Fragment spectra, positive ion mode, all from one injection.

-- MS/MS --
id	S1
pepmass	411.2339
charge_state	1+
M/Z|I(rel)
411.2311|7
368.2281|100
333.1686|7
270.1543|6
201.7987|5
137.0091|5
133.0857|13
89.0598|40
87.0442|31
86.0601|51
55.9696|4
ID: Losses from the precursor: HNCO to 368.2281. Small ions: 89.0598 C4H9O2+, 87.0442 C4H7O2+, 86.0601 C4H8NO+. Often a marker: 89.0598 (polyethylene glycol unit); isomers are possible. Ranked ion formulas (unconfirmed): C17H35N2O9+ 0.32. It comes off at 102 s.

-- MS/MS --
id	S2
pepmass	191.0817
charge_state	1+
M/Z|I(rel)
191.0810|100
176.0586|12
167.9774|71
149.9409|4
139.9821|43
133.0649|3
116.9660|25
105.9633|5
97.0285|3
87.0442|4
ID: Likely inorganic or metal-containing ion. It comes off at 90 s.

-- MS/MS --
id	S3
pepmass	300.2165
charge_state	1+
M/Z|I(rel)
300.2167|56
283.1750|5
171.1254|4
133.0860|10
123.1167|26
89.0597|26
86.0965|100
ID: Likely formula C16H29NO4 ([M+H]+, ion C16H30NO4+). It comes off at 110 s.
Candidates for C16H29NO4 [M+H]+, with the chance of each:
  CCN1C(C)(C)CC(OC(=O)CCC(=O)OC)CC1(C)C 31%
  CCN1C(C)(C)CC(OC(=O)CCCC(=O)O)CC1(C)C (in silico) 10%
  not listed 59%
Annotated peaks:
  300.2167 precursor
  123.1167 C9H15+
  86.0965 C5H12N+

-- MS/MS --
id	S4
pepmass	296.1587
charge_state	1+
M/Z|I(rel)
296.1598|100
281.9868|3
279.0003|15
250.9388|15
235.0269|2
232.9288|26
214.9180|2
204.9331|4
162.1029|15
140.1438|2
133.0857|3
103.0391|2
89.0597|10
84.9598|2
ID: Ion formula probably C12H23N3NaO4+. This ion alone may not settle the call. It comes off at 105 s.

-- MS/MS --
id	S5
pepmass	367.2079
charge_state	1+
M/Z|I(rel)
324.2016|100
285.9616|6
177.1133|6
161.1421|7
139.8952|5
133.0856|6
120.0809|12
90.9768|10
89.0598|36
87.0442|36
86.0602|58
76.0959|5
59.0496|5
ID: Ion formula probably C15H31N2O8+. This ion alone may not settle the call. It comes off at 94 s.
Annotated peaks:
  324.2016 C14H30NO7+
  177.1133 C8H17O4+
  133.0856 C6H13O3+
  120.0809 C8H10N+
  89.0598 C4H9O2+
  87.0442 C4H7O2+
  86.0602 C4H8NO+
  59.0496 C3H7O+

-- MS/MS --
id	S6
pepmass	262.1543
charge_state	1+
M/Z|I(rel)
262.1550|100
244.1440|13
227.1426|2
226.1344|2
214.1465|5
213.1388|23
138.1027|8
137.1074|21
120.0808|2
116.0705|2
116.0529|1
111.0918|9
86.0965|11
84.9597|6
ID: Likely formula C14H19N3O2 ([M+H]+, ion C14H20N3O2+). It comes off at 104 s.
Annotated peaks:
  262.1550 precursor
  244.1440 C14H18N3O+
  226.1344 C14H16N3+
  138.1027 C7H12N3+
  137.1074 C8H13N2+
  120.0808 C8H10N+
  116.0705 C5H10NO2+
  111.0918 C6H11N2+
  86.0965 C5H12N+

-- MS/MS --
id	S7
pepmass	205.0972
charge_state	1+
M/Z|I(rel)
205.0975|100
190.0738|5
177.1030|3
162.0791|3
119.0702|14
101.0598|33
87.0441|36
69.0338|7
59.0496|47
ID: Likely formula C11H12N2O2 ([M+H]+, ion C11H13N2O2+). It comes off at 122 s.
Annotated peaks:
  205.0975 precursor
  190.0738 C10H10N2O2+•
  177.1030 C10H13N2O+
  101.0598 C5H9O2+
  87.0441 C4H7O2+
  69.0338 C4H5O+
  59.0496 C3H7O+

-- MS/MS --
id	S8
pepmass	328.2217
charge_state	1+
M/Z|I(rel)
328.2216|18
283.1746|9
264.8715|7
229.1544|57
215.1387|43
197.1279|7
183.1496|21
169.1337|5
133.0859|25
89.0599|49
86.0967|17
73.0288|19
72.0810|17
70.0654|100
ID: [M+H]+ of C16H29N3O4; a weak lead is Ile-Pro-Val, CCC(C)C(N)C(=O)N1CCCC1C(=O)NC(C(=O)O)C(C)C or something close to it. It comes off at 103 s.
Candidates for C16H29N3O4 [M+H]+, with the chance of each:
  Diprotin B, CC(C)CC(NC(=O)C1CCCN1C(=O)C(N)C(C)C)C(=O)O 18%
  CCC(C)C(NC(=O)C1CCCN1C(=O)C(N)C(C)C)C(=O)O 12%
  Ile-Pro-Val, CCC(C)C(N)C(=O)N1CCCC1C(=O)NC(C(=O)O)C(C)C 11%
  Leu-Pro-Val, CC(C)CC(N)C(=O)N1CCCC1C(=O)NC(C(=O)O)C(C)C 4%
  not listed 55%
Annotated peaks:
  328.2216 precursor
  229.1544 C11H21N2O3+
  215.1387 C10H19N2O3+
  197.1279 C10H17N2O2+
  183.1496 C10H19N2O+
  169.1337 C9H17N2O+
  86.0967 C5H12N+
  73.0288 C3H5O2+
  72.0810 C4H10N+
  70.0654 C4H8N+

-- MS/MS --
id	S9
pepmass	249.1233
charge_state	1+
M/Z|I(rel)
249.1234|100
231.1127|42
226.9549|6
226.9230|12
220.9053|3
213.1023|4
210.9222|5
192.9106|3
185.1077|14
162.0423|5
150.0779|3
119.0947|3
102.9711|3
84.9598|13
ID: Ion formula probably C13H17N2O3+. This spectrum alone may not be enough to confirm it. It comes off at 90 s.
Annotated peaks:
  249.1234 precursor
  231.1127 C13H15N2O2+
  213.1023 C13H13N2O+
  185.1077 C12H13N2+
  162.0423 C8H6N2O2+•

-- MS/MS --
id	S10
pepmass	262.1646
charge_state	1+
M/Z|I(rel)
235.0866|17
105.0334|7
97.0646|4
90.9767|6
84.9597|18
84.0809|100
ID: Ion formula probably C12H24NO5+. This scan alone may not settle the call. It comes off at 124 s.
Annotated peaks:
  105.0334 C7H5O+
  97.0646 C6H9O+

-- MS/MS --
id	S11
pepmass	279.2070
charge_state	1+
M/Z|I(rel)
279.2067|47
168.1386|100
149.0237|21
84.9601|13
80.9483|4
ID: Ion formula probably C16H27N2O2+. It comes off at 89 s.
Candidates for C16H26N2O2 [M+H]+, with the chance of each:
  Lycocernuine, CC1CC2CC3CCCC(=O)N3C3CCC(O)C(C1)N23 36%
  not listed 64%
Annotated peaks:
  279.2067 precursor
  168.1386 C10H18NO+

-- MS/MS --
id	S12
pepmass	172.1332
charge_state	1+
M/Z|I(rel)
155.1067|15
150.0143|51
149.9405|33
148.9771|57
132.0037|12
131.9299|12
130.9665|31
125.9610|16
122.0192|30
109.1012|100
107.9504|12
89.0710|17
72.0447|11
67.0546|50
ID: The ion is C9H18NO2+. This scan alone may not settle the call. Some main peaks are unassigned, so the spectrum may be mixed. It comes off at 119 s.

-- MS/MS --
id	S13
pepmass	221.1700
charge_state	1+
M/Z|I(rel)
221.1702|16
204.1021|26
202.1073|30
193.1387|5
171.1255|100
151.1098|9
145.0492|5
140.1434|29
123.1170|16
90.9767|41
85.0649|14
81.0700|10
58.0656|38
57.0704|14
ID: Small ions: 58.0656 C3H8N+, 57.0704 C4H9+. It comes off at 97 s.

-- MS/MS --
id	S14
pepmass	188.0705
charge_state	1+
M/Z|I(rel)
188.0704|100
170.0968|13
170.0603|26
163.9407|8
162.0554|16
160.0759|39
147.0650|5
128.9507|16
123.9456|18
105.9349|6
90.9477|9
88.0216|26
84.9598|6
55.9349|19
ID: The ion is C11H10NO2+. It comes off at 92 s.

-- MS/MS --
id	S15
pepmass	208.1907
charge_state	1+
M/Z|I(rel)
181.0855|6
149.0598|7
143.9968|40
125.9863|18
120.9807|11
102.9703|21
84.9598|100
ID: Ion formula probably C10H26NO3+. This spectrum alone may not be enough to confirm it. Some main peaks are unassigned, so the spectrum may be mixed. It comes off at 134 s.

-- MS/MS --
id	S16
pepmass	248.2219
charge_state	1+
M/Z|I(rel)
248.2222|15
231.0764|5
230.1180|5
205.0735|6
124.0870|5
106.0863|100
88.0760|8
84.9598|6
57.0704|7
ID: Likely formula C13H29NO3 ([M+H]+, ion C13H30NO3+). This scan alone may not settle the call. It comes off at 108 s.
Annotated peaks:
  248.2222 precursor
  106.0863 C4H12NO2+
  88.0760 C4H10NO+
  57.0704 C4H9+

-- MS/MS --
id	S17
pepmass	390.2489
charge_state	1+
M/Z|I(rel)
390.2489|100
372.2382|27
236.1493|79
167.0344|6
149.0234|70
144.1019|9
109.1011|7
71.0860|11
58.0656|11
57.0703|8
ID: Losses from the precursor: H2O to 372.2382. Small ions: 109.1011 C8H13+, 71.0860 C5H11+, 58.0656 C3H8N+, 57.0703 C4H9+. It comes off at 131 s.

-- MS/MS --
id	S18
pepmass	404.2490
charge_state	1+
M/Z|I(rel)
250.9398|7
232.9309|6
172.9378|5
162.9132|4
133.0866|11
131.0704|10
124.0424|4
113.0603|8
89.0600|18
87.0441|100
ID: Ion formula probably C16H38NO10+. This ion alone may not settle the call. It comes off at 104 s.
Annotated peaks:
  133.0866 C6H13O3+
  131.0704 C6H11O3+
  113.0603 C6H9O2+
  89.0600 C4H9O2+
  87.0441 C4H7O2+

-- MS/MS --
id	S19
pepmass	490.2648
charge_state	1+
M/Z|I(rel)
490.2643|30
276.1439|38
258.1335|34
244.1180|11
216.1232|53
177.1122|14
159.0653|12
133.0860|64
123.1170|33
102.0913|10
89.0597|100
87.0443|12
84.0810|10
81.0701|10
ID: Ion formula probably C23H40NO10+. It comes off at 125 s.
Annotated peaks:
  490.2643 precursor
  276.1439 C12H22NO6+
  258.1335 C12H20NO5+
  244.1180 C11H18NO5+
  216.1232 C10H18NO4+
  177.1122 C8H17O4+
  159.0653 C7H11O4+
  133.0860 C6H13O3+
  123.1170 C9H15+
  102.0913 C5H12NO+
  89.0597 C4H9O2+
  87.0443 C4H7O2+
  84.0810 C5H10N+
  81.0701 C6H9+

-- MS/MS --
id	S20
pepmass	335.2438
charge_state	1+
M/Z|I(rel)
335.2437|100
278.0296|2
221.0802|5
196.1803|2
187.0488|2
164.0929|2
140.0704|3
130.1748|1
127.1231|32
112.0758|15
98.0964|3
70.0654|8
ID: Small ions: 127.1231 C7H15N2+, 98.0964 C6H12N+, 70.0654 C4H8N+. Often a marker: 70.0654 (proline immonium); isomers are possible. Ranked ion formulas (unconfirmed): C18H31N4O2+ 0.47. It comes off at 105 s.

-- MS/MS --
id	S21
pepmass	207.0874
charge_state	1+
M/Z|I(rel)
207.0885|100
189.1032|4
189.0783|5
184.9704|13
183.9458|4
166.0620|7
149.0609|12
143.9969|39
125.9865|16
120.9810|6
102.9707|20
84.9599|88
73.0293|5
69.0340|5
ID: Small ions: 73.0293 C3H5O2+, 69.0340 C4H5O+. It comes off at 89 s.

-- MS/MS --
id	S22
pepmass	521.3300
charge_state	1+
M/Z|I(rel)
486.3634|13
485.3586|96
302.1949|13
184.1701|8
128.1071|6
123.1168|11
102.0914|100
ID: Ion formula probably C21H49N2O12+. This ion alone may not settle the call. It comes off at 106 s.

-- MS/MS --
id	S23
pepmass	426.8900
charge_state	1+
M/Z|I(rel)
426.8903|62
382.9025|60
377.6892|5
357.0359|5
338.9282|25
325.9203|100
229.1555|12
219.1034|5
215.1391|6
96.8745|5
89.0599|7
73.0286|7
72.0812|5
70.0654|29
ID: Losses from the precursor: CO2 to 382.9025. Small ions: 89.0599 C4H9O2+, 73.0286 C3H5O2+, 70.0654 C4H8N+. Often a marker: 70.0654 (proline immonium); isomers are possible. It comes off at 121 s.

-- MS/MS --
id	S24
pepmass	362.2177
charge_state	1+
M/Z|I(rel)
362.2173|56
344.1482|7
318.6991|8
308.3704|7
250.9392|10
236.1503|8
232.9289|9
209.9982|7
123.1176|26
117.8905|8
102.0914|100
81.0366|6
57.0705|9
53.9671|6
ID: Small ions: 123.1176 C9H15+, 57.0705 C4H9+. Ranked ion formulas (unconfirmed): C17H32NO7+ 0.32. It comes off at 88 s.

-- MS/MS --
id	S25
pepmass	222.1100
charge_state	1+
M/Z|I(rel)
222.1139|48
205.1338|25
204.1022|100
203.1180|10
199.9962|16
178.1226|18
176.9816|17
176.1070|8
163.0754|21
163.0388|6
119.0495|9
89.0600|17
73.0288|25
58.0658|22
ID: The ion is C10H17NNaO3+. This ion alone may not settle the call. It comes off at 91 s.

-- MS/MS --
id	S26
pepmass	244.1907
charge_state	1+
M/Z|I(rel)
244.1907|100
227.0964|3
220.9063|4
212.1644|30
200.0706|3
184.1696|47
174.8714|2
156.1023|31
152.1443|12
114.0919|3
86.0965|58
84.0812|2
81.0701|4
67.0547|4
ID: Likely formula C13H25NO3 ([M+H]+, ion C13H26NO3+). It comes off at 92 s.
Annotated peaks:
  244.1907 precursor
  212.1644 C12H22NO2+
  184.1696 C11H22NO+
  156.1023 C8H14NO2+
  152.1443 C10H18N+
  114.0919 C6H12NO+
  86.0965 C5H12N+
  84.0812 C5H10N+
  81.0701 C6H9+
  67.0547 C5H7+

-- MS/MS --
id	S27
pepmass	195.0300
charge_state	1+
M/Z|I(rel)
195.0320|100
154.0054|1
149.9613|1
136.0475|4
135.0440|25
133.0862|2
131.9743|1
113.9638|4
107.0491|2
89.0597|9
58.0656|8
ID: No annotation. It comes off at 135 s.

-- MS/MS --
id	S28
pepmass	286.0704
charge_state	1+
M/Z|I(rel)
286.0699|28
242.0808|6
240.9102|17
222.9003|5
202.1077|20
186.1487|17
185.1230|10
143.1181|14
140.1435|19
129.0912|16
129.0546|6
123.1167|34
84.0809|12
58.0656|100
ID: Small ions: 84.0809 C5H10N+, 58.0656 C3H8N+. It comes off at 122 s.

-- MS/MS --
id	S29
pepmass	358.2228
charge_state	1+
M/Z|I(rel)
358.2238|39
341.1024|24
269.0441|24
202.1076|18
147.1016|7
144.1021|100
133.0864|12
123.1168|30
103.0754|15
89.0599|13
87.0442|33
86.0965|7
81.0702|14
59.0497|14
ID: Ion formula probably C18H32NO6+. It comes off at 116 s.
Annotated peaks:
  358.2238 precursor
  202.1076 C9H16NO4+
  147.1016 C7H15O3+
  144.1021 C7H14NO2+
  133.0864 C6H13O3+
  123.1168 C9H15+
  103.0754 C5H11O2+
  89.0599 C4H9O2+
  87.0442 C4H7O2+
  86.0965 C5H12N+
  81.0702 C6H9+
  59.0497 C3H7O+

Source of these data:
Source given for the study: environmental samples
Instrument: Q Exactive
Preparation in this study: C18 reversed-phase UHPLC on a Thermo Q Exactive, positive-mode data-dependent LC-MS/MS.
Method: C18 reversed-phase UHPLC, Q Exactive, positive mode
Project: EMP 500 Metabolomics
